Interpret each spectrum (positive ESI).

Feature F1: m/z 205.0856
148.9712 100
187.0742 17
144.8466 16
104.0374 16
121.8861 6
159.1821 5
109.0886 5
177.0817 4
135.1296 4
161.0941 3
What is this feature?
Tentative composition C12H13O3+. This scan alone may not settle the call. Some main peaks are unassigned, so the spectrum may be mixed. Observed at 582 s.

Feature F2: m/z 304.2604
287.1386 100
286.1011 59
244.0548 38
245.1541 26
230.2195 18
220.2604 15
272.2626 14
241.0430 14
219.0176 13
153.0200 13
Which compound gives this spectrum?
Composition C18H35NNaO+; not identified further. Another ion of the same compound would help confirm this. Some main peaks are unassigned, so the spectrum may be mixed. Observed at 583 s.

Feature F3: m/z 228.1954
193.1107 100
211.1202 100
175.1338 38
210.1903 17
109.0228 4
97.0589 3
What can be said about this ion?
Tentative composition C13H26NO2+. This scan alone may not settle the call. Some main peaks are unassigned, so the spectrum may be mixed. Observed at 584 s.

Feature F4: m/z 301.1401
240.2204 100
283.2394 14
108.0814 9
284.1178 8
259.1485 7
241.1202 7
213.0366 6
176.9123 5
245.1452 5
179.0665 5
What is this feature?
Tentative composition C16H22NaO4+. This scan alone may not settle the call. Observed at 585 s.

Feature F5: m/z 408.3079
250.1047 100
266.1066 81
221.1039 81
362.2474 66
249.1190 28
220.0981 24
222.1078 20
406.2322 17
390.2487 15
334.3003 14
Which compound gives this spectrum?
Tentative composition C22H43NNaO4+. Another ion of the same compound would help confirm this. Some main peaks are unassigned, so the spectrum may be mixed. Observed at 586 s.

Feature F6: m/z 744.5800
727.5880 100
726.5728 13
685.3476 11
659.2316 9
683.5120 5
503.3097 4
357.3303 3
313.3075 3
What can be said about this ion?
Tentative composition C38H82NO12+. This scan alone may not settle the call. Some main peaks are unassigned, so the spectrum may be mixed. Observed at 599 s.

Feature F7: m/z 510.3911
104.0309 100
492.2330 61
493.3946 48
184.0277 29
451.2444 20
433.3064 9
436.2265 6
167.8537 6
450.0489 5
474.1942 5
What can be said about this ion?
Tentative composition C26H57NO6P+. Some main peaks are unassigned, so the spectrum may be mixed. Observed at 603 s.

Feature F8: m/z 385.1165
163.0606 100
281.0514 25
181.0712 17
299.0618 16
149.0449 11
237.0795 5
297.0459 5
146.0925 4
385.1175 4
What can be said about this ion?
By mass alone: 163.0606 C6H11O5+, 149.0449 C5H9O5+. Commonly read as 163.0606 (hexose oxonium), though other structures fit. No formula scored well. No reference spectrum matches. Observed at 604 s.

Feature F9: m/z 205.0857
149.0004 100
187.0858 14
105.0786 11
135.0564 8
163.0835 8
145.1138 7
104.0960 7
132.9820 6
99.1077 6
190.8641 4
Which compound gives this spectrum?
Tentative composition C12H13O3+. This scan alone may not settle the call. Some main peaks are unassigned, so the spectrum may be mixed. Observed at 606 s.

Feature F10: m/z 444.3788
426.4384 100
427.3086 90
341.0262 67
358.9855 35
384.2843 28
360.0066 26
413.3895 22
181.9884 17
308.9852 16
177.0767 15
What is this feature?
Reads as siloxane background ion. This scan alone may not settle the call. Estimated probability 0.93. Observed at 614 s.

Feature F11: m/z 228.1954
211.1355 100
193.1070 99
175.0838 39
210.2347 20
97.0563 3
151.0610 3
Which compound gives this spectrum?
Composition C13H26NO2+; not identified further. This scan alone may not settle the call. Some main peaks are unassigned, so the spectrum may be mixed. Observed at 615 s.

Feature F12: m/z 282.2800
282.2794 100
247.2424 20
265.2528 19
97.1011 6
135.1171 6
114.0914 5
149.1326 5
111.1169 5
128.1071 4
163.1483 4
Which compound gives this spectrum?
A weak lead: FA 18:1 amide, C18H35NO, [M+H]+. Estimated probability 0.53. Observed at 623 s.
Assigned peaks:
- m/z 97.1011 C7H13+
- m/z 111.1169 C8H15+
- m/z 114.0914 C6H12NO+
- m/z 128.1071 C7H14NO+
- m/z 135.1171 C10H15+
- m/z 149.1326 C11H17+
- m/z 247.2424 C18H31+ (H2O + NH3 lost)
- m/z 265.2528 C18H33O+ (NH3 lost)
- m/z 282.2794 precursor

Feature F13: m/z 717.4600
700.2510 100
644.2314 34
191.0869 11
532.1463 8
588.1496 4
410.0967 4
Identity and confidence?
Tentative composition C42H61N4O6+. This scan alone may not settle the call. Some main peaks are unassigned, so the spectrum may be mixed. Observed at 626 s.

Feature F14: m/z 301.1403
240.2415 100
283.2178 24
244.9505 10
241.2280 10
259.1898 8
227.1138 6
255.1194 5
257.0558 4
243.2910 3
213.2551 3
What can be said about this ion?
Composition C16H22NaO4+; not identified further. Another ion of the same compound would help confirm this. Observed at 627 s.

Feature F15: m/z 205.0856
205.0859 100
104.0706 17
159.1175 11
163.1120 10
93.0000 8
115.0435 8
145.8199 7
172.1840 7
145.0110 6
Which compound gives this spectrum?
Tentative composition C12H13O3+. This scan alone may not settle the call. Observed at 638 s.

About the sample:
Organism: Homo sapiens
Mass spectrometer: LTQ Velos ETD
Method: LC-MS/MS lipidomics, positive mode
Clinical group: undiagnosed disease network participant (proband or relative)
Material: blood plasma
Project: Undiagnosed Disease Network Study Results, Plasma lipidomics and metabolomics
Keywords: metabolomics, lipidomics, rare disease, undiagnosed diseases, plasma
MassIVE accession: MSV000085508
